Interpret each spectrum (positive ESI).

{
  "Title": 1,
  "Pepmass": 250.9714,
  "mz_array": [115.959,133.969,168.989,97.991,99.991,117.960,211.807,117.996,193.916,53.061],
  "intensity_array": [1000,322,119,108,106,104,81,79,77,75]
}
Reads as inorganic or metal-containing ion. Retention time: 1004 s.

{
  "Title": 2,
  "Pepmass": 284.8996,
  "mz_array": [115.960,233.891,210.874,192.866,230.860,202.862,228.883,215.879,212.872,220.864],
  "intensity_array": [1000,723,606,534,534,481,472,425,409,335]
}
Reads as inorganic or metal-containing ion. Retention time: 869 s.

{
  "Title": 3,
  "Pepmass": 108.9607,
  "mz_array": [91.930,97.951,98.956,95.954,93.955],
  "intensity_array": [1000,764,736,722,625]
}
Reads as inorganic or metal-containing ion. Retention time: 999 s.

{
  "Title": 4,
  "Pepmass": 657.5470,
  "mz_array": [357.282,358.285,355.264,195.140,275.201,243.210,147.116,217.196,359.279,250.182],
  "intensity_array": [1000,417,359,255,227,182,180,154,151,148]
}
Low-mass fragments fit 147.116 C11H15+. Retention time: 818 s.

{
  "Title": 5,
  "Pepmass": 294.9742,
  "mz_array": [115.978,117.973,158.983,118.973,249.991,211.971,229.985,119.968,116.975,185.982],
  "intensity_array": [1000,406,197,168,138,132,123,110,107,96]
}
Ranked ion formulas (unconfirmed): C10H6F2KN2O2S+ 0.36. Retention time: 962 s.

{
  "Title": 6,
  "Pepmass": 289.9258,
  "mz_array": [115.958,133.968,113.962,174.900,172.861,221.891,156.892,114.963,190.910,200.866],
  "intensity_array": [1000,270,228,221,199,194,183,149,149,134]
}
Reads as inorganic or metal-containing ion. Retention time: 1010 s.

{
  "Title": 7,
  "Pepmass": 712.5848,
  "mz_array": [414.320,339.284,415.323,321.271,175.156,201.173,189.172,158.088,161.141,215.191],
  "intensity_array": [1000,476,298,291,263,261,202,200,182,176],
  "ann": ["C23H44NO5+","","","","","","","","",""]
}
Best ion formula, uncertain: C45H78NO5+. Retention time: 815 s.

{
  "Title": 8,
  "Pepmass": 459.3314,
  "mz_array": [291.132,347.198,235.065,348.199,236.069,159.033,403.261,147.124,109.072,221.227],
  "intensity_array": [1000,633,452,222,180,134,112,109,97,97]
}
Low-mass fragments fit 147.124 C5H15N4O+. Retention time: 812 s.

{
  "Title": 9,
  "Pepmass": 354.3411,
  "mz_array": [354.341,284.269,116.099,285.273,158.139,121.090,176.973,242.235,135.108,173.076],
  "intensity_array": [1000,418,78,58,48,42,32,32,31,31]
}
No annotation. Retention time: 829 s.

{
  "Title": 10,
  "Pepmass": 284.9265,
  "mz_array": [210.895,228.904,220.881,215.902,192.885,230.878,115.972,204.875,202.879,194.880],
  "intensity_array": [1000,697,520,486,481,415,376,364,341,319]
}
Reads as inorganic or metal-containing ion. Retention time: 947 s.

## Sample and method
Organism or sample type: Homo sapiens
Instrument: maXis
Preparation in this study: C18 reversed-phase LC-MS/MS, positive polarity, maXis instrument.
Material: stool
Method: C18 LC-MS/MS, positive mode, maXis
Clinical group: inflammatory bowel disease
Title: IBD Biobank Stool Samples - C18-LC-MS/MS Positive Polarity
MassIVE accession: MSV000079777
